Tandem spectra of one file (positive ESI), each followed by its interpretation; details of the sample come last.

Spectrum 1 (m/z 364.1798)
VS (above 70% of base peak) | 126.022 [C2H8NO3S+] 364.181 [precursor]
S (30-70%) | 221.154 [C14H21O2+ (loss of C2H9NO4S)]
M (10-30%) | 85.029 [C4H5O2+] 113.060 [C6H9O2+] 119.086 [C9H11+] 123.081 [C8H11O+] 137.060 [C8H9O2+] 140.071 [C7H10NO2+] 143.053 [C7H11OS+] 161.133 [C12H17+] 175.148 [C13H19+ (loss of C3H11NO6S)] 203.143 [C14H19O+ (loss of C2H11NO5S)] 222.043 [C7H12NO5S+ (loss of C9H18O)] 248.095 [C10H18NO4S+ (loss of C6H12O2)] 287.095 [C13H19O5S+ (loss of C3H11NO)] 346.171 [C16H28NO5S+ (loss of H2O)]
W (below 10%) | 81.071 [C6H9+] 93.071 [C7H9+] 95.050 [C6H7O+] 95.086 [C7H11+] 99.081 [C6H11O+] 105.070 [C8H9+] 193.159 [C13H21O+ (loss of C3H9NO5S)] 194.049 [C6H12NO4S+ (loss of C10H18O2)] 195.138 [C12H19O2+ (loss of C4H11NO4S)] 234.079 [C9H16NO4S+ (loss of C7H14O2)] 264.091 [C10H18NO5S+ (loss of C6H12O)]
What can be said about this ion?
Best ion formula, uncertain: C16H30NO6S+. This ion alone may not settle the call. Eluted at 3.7 min.

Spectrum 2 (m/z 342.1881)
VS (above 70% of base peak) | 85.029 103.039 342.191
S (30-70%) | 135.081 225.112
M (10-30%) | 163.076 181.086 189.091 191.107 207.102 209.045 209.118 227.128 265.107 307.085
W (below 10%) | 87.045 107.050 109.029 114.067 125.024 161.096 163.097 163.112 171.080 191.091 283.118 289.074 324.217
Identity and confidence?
Small ions: 135.081 C9H11O+, 125.024 C6H5O3+, 114.067 C4H8N3O+, 107.050 C7H7O+, 103.039 C4H7O3+, 87.045 C4H7O2+, 85.029 C4H5O2+. Formula: undetermined. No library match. Eluted at 3.7 min.

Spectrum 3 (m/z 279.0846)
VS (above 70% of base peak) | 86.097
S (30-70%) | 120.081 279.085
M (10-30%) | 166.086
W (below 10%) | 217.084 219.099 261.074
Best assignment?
Small ions: 120.081 C8H10N+, 86.097 C5H12N+. Candidate ion formulas, none certain: C10H19N2O3S2+ (score 0.31, explains 78%). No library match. Eluted at 3.8 min.

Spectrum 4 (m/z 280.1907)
VS (above 70% of base peak) | 280.191 [precursor]
S (30-70%) | 245.140
M (10-30%) | 81.071 [C6H9+ (loss of C10H17NO3)] 123.117 [C9H15+ (loss of C7H11NO3)] 177.055 239.137 262.181 [C16H24NO2+ (loss of H2O)]
W (below 10%) | 79.055 [C6H7+] 93.070 [C7H9+ (loss of C9H17NO3)] 95.086 [C7H11+ (loss of C9H15NO3)] 115.076 [C6H11O2+ (loss of C10H15NO)] 121.102 [C9H13+ (loss of C7H13NO3)] 122.027 131.071 [C6H11O3+ (loss of C10H15N)] 135.117 [C10H15+ (loss of C6H11NO3)] 139.112 [C9H15O+ (loss of C7H11NO2)] 141.128 [C9H17O+ (loss of C7H9NO2)] 145.029 [C9H5O2+ (loss of C7H21NO)] 146.027 159.138 [C9H19O2+ (loss of C7H7NO)] 163.112 [C11H15O+ (loss of C5H11NO2)] 191.108 [C12H15O2+ (loss of C4H11NO)] 198.131 209.117 [C12H17O3+ (loss of C4H9N)] 227.128 234.126 244.137 262.148
Identity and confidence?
Composition C16H26NO3+; not identified further. Eluted at 3.9 min.

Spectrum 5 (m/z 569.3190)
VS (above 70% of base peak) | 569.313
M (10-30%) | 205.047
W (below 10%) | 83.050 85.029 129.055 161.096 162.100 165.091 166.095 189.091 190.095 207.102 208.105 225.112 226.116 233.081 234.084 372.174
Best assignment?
Small ions: 129.055 C6H9O3+, 85.029 C4H5O2+. Formula: undetermined. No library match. Eluted at 4.1 min.

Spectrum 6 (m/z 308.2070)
VS (above 70% of base peak) | 137.060 [C8H9O2+ (loss of C6H21NO4)] 155.070 [C8H11O3+ (loss of C6H19NO3)] 237.149 [C14H21O3+ (loss of H9NO3)]
S (30-70%) | 81.071 [C6H9+] 99.081 [C6H11O+] 209.154 [C13H21O2+ (loss of CH9NO4)] 290.212
M (10-30%) | 79.055 [C6H7+] 85.029 [C4H5O2+] 91.055 [C7H7+] 93.071 [C7H9+] 95.050 [C6H7O+] 95.086 [C7H11+] 99.045 [C5H7O2+] 107.086 [C8H11+] 109.065 [C7H9O+ (loss of C7H21NO5)] 109.102 [C8H13+ (loss of C6H17NO6)] 121.065 [C8H9O+ (loss of C6H21NO5)] 133.102 [C10H13+ (loss of C4H17NO6)] 141.128 [C9H17O+ (loss of C5H13NO5)] 151.112 [C10H15O+ (loss of C4H15NO5)] 153.128 [C10H17O+ (loss of C4H13NO5)] 169.123 [C10H17O2+ (loss of C4H13NO4)] 177.128 [C12H17O+ (loss of C2H13NO5)] 191.143 [C13H19O+ (loss of CH11NO5)] 219.138 [C14H19O2+ (loss of H11NO4)] 255.159 [C14H23O4+ (loss of 2 H2O + NH3)] 290.177
Best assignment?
Best ion formula, uncertain: C14H30NO6+. This ion alone may not settle the call. Eluted at 4.1 min.

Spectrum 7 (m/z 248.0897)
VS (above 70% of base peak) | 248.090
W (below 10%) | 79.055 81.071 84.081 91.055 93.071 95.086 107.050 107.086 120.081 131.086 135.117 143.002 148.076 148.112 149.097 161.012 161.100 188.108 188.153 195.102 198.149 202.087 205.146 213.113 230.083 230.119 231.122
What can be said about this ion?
Small ions: 149.097 C10H13O+, 148.112 C10H14N+, 120.081 C8H10N+, 107.086 C8H11+, 107.050 C7H7O+, 95.086 C7H11+, 93.071 C7H9+, 91.055 C7H7+, 84.081 C5H10N+, 81.071 C6H9+, 79.055 C6H7+. Formula: undetermined. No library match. Eluted at 4.1 min.

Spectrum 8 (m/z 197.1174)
VS (above 70% of base peak) | 121.029 133.101 [C10H13+ (loss of CH2O2 + H2O)] 179.107 [C11H15O2+ (loss of H2O)] 197.117 [precursor]
S (30-70%) | 107.086 [C8H11+ (loss of C3H6O3)] 113.060 [C6H9O2+ (loss of C5H8O)] 135.117 [C10H15+ (loss of CH2O3)] 161.096 [C11H13O+ (loss of 2 H2O)]
M (10-30%) | 81.071 [C6H9+ (loss of C5H8O3)] 83.050 [C5H7O+ (loss of C6H10O2)] 91.055 [C7H7+ (loss of C4H10O3)] 93.070 [C7H9+ (loss of C4H8O3)] 95.050 [C6H7O+ (loss of C5H10O2)] 95.086 [C7H11+ (loss of C4H6O3)] 105.070 [C8H9+ (loss of C3H8O3)] 109.065 [C7H9O+ (loss of C4H8O2)] 109.102 [C8H13+ (loss of C3H4O3)] 119.086 [C9H11+ (loss of C2H6O3)] 137.060 [C8H9O2+ (loss of C3H8O)] 137.096 [C9H13O+ (loss of C2H4O2)] 151.039 151.112 [C10H15O+ (loss of CH2O2)] 153.091 [C9H13O2+ (loss of C2H4O)] 179.071
W (below 10%) | 79.055 [C6H7+ (loss of C5H10O3)] 141.055 [C7H9O3+ (loss of C4H8)] 151.076 [C9H11O2+ (loss of C2H6O)] 161.133
Which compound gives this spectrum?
[M+H]+ of C11H16O3, probably Loliolide, CC1(C)CC(O)CC2(C)OC(=O)C=C12. Eluted at 4.1 min.
Possible structures for C11H16O3 [M+H]+ (probability): 80% Loliolide, CC1(C)CC(O)CC2(C)OC(=O)C=C12; 20% not listed

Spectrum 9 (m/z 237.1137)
VS (above 70% of base peak) | 109.102 [C8H13+ (loss of C5H4O4)]
S (30-70%) | 155.107 [C9H15O2+ (loss of C4H2O2)]
M (10-30%) | 95.086 [C7H11+ (loss of C6H6O4)] 137.096 [C9H13O+ (loss of C4H4O3)]
W (below 10%) | 93.070 [C7H9+ (loss of C6H8O4)] 119.086 [C9H11+ (loss of C4H6O4)] 177.128 219.138
Best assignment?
Best ion formula, uncertain: C13H17O4+. The call may need more than this one scan. Eluted at 4.1 min.

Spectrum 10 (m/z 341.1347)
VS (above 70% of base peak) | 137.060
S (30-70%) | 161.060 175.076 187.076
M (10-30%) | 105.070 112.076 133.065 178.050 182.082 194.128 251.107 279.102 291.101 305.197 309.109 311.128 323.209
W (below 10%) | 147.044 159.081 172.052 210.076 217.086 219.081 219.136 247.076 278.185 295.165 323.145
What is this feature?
Losses from the precursor: CH4O to 309.109. Candidate ion formulas, none certain: C15H21N2O7+ (score 0.57, explains 62%). If right, neutral C15H20N2O7, [M+H]+. Assuming C15H21N2O7+: fragment formulas: 309.109 C14H17N2O6+, 217.086 C13H13O3+, 210.076 C10H12NO4+, 187.076 C12H11O2+, 182.082 C9H12NO3+, 178.050 C9H8NO3+, 175.076 C11H11O2+, 161.060 C10H9O2+, 159.081 C11H11O+, 147.044 C9H7O2+, 137.060 C8H9O2+, 133.065 C9H9O+, 112.076 C6H10NO+, 105.070 C8H9+. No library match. Eluted at 4.1 min.

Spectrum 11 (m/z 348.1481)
VS (above 70% of base peak) | 122.027 [C3H8NO2S+] 312.127 [C15H22NO4S+ (loss of 2 H2O)] 348.148 [precursor]
S (30-70%) | 120.012 [C3H6NO2S+] 163.112 [C11H15O+ (loss of C4H11NO5S)] 191.107 [C12H15O2+ (loss of C3H11NO4S)] 209.117 [C12H17O3+ (loss of C3H9NO3S)] 227.128 [C12H19O4+ (loss of C3H7NO2S)] 266.121 [C14H20NO2S+ (loss of CH6O4)] 284.132 [C14H22NO3S+ (loss of CH2O2 + H2O)]
M (10-30%) | 76.022 [C2H6NS+] 107.050 [C7H7O+] 121.102 [C9H13+] 131.086 [C10H11+] 135.117 [C10H15+] 145.101 [C11H13+] 149.096 [C10H13O+ (loss of C5H13NO5S)] 173.096 [C12H13O+ (loss of C3H13NO5S)] 294.116 [C15H20NO3S+ (loss of 3 H2O)] 302.142 [C14H24NO4S+ (loss of CH2O2)] 330.137 [C15H24NO5S+ (loss of H2O)]
W (below 10%) | 81.071 [C6H9+] 84.081 [C5H10N+] 88.040 [C3H6NO2+] 167.107 [C10H15O2+ (loss of C5H11NO4S)] 181.122 [C11H17O2+ (loss of C4H9NO4S)] 242.121 [C12H20NO2S+ (loss of C3H6O4)] 248.111 [C14H18NOS+ (loss of CH8O5)]
Best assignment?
Likely formula C15H25NO6S ([M+H]+, ion C15H26NO6S+). Eluted at 4.2 min.
Possible structures for C15H25NO6S [M+H]+ (probability): 6% NC(CSC(C=CCCCCCCC(=O)O)CC(=O)O)C(=O)O (in silico); 4% NC(CSC1CC(=O)OC1CCCCCCCC(=O)O)C(=O)O (in silico); 90% not listed

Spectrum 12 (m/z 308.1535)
VS (above 70% of base peak) | 88.040 [C3H6NO2+] 130.050 [C5H8NO3+ (loss of C8H18O2S)]
M (10-30%) | 84.045 [C4H6NO+] 290.149 308.149
W (below 10%) | 112.040 [C5H6NO2+ (loss of C8H20O3S)] 148.051 161.100 [C8H17OS+ (loss of C5H9NO4)] 213.149 [C12H21O3+ (loss of CH5NO2S)] 237.149 258.124
Best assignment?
Best ion formula, uncertain: C13H26NO5S+. This ion alone may not settle the call. Eluted at 4.2 min.

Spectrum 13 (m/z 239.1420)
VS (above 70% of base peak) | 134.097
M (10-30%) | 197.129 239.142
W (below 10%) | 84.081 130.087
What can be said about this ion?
Best ion formula, uncertain: C17H19O+. Possibly formed in the source. Much of the strong signal is not assigned to this ion. Eluted at 4.2 min.

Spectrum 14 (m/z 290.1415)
VS (above 70% of base peak) | 122.027 [C3H8NO2S+ (loss of C10H16O2)] 123.117 [C9H15+ (loss of C4H9NO4S)] 151.112 [C10H15O+ (loss of C3H9NO3S)]
S (30-70%) | 95.086 [C7H11+ (loss of C6H13NO4S)] 109.102 [C8H13+ (loss of C5H11NO4S)] 169.122 [C10H17O2+ (loss of C3H7NO2S)]
M (10-30%) | 81.071 [C6H9+] 93.070 [C7H9+ (loss of C6H15NO4S)] 99.045 [C5H7O2+ (loss of C8H17NO2S)] 107.086 [C8H11+ (loss of C5H13NO4S)] 113.060 [C6H9O2+ (loss of C7H15NO2S)] 133.101 [C10H13+ (loss of C3H11NO4S)] 162.022 [C5H8NO3S+ (loss of C8H16O)] 219.138 237.149 290.140 [precursor]
W (below 10%) | 76.022 [C2H6NS+] 79.055 [C6H7+] 97.065 [C6H9O+ (loss of C7H15NO3S)] 99.081 [C6H11O+ (loss of C7H13NO3S)] 105.001 [C3H5O2S+ (loss of C10H19NO2)] 109.065 [C7H9O+ (loss of C6H15NO3S)] 135.081 [C9H11O+ (loss of C4H13NO3S)] 159.117 [C12H15+ (loss of CH9NO4S)] 173.133 174.022 [C6H8NO3S+ (loss of C7H16O)] 201.127 255.159
Best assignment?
Best ion formula, uncertain: C13H24NO4S+. Eluted at 4.3 min.

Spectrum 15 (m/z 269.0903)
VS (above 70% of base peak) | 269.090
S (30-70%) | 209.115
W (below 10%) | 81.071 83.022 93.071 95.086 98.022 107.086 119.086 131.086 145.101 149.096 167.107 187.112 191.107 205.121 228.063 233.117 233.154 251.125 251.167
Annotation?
Small ions: 145.101 C11H13+, 107.086 C8H11+, 93.071 C7H9+, 81.071 C6H9+. Formula: undetermined. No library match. Eluted at 4.3 min.

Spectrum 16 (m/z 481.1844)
VS (above 70% of base peak) | 137.060 [C8H9O2+]
M (10-30%) | 265.086 [C17H13O3+] 285.112 [C17H17O4+ (loss of C10H12O4)] 297.112 [C18H17O4+ (loss of C9H12O4)]
Best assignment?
Best ion formula, uncertain: C27H29O8+. Eluted at 4.4 min.

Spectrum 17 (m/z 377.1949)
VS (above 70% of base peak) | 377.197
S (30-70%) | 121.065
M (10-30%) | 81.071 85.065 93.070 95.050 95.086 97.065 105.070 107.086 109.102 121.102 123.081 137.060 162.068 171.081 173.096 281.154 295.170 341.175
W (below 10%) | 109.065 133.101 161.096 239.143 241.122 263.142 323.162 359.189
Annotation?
Losses from the precursor: 2 H2O to 341.175. Small ions: 133.101 C10H13+, 123.081 C8H11O+, 121.102 C9H13+, 121.065 C8H9O+, 109.102 C8H13+, 109.065 C7H9O+, 107.086 C8H11+, 105.070 C8H9+, 97.065 C6H9O+, 95.086 C7H11+, 95.050 C6H7O+, 93.070 C7H9+, 85.065 C5H9O+, 81.071 C6H9+. Formula: undetermined. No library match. Eluted at 4.4 min.

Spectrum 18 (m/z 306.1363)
VS (above 70% of base peak) | 288.126 [C13H22NO4S+ (loss of H2O)] 306.137 [precursor]
S (30-70%) | 122.027 [C3H8NO2S+ (loss of C10H16O3)] 146.027 [C5H8NO2S+ (loss of C8H16O3)] 201.095 [C10H17O2S+ (loss of C3H7NO3)] 228.105 [C11H18NO2S+ (loss of C2H6O3)] 253.144
M (10-30%) | 81.071 [C6H9+] 85.065 [C5H9O+] 87.027 [C4H7S+] 88.040 [C3H6NO2+] 95.086 [C7H11+] 130.050 [C5H8NO3+ (loss of C8H16O2S)] 157.068 [C8H13OS+ (loss of C5H11NO4)] 162.022 [C5H8NO3S+ (loss of C8H16O2)] 167.107 [C10H15O2+ (loss of C3H9NO3S)] 172.043 [C7H10NO2S+ (loss of C6H14O3)] 185.117 [C10H17O3+ (loss of C3H7NO2S)] 207.138 [C13H19O2+ (loss of H5NO3S)] 235.133 242.121 [C12H20NO2S+ (loss of CH2O2 + H2O)] 260.131 [C12H22NO3S+ (loss of CH2O2)] 288.194
W (below 10%) | 85.029 [C4H5O2+] 99.045 [C5H7O2+] 120.012 [C3H6NO2S+ (loss of C10H18O3)] 125.096 [C8H13O+ (loss of C5H11NO4S)] 129.055 [C6H9O3+ (loss of C7H15NO2S)]
What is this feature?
Best ion formula, uncertain: C13H24NO5S+. Eluted at 4.4 min.

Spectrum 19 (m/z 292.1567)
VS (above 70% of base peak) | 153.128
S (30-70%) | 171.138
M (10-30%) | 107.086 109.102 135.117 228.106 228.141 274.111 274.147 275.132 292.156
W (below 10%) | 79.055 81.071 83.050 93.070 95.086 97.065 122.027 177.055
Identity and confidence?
Losses from the precursor: H2O to 274.147, CH2O2 + H2O to 228.141. Candidate ion formulas, none certain: C13H26NO4S+ (score 0.84, explains 92%). If right, neutral C13H25NO4S, [M+H]+. Assuming C13H26NO4S+: fragment formulas: 275.132 C13H23O4S+, 274.147 C13H24NO3S+, 228.141 C12H22NOS+, 228.106 C11H18NO2S+, 171.138 C10H19O2+, 153.128 C10H17O+, 135.117 C10H15+, 122.027 C3H8NO2S+, 109.102 C8H13+, 107.086 C8H11+, 97.065 C6H9O+, 95.086 C7H11+, 93.070 C7H9+, 83.050 C5H7O+, 81.071 C6H9+, 79.055 C6H7+. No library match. Eluted at 4.4 min.

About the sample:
Organism: Mus musculus
Acquired on: Q Exactive
Study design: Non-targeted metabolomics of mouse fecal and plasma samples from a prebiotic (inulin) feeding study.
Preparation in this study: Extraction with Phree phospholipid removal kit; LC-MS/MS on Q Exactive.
Treatment: inulin prebiotic
Extract: Phree phospholipid removal kit
Dataset: Plasma and Fecal Samples
Accession: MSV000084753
